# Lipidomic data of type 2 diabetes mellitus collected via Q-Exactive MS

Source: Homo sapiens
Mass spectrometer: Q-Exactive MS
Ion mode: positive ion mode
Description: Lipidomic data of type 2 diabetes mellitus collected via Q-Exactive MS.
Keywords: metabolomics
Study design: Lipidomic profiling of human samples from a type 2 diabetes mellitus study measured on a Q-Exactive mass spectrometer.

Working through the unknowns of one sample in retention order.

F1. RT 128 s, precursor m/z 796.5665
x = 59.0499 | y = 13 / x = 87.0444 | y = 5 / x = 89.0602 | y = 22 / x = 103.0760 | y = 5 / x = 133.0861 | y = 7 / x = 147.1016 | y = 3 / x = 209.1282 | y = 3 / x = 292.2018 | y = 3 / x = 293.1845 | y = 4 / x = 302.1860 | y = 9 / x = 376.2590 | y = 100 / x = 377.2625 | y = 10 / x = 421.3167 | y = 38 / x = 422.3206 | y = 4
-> By mass alone: 133.0861 C6H13O3+, 89.0602 C4H9O2+. Possible markers: 89.0602 (polyethylene glycol unit). No formula scored well. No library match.

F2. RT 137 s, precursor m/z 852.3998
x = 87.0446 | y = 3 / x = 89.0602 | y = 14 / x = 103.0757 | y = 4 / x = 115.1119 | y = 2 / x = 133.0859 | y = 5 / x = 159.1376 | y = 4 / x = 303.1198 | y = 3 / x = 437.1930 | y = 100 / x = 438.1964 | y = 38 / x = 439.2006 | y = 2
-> By mass alone: 133.0859 C6H13O3+, 89.0602 C4H9O2+. No formula scored well. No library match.

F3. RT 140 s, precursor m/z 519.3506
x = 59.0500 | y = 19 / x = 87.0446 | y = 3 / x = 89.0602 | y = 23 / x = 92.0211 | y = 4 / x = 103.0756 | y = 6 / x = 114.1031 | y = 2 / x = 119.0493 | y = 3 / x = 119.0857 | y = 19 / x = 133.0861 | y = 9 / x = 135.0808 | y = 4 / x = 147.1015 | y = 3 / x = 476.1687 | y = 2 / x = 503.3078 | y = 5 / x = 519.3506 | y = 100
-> By mass alone: 147.1015 C7H15O3+, 135.0808 C9H11O+, 133.0861 C6H13O3+, 119.0857 C9H11+, 114.1031 C5H12N3+, 103.0756 C5H11O2+, 89.0602 C4H9O2+, 87.0446 C4H7O2+. Possible markers: 133.0861 (polyethylene glycol unit), 89.0602 (polyethylene glycol unit). No formula scored well. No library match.
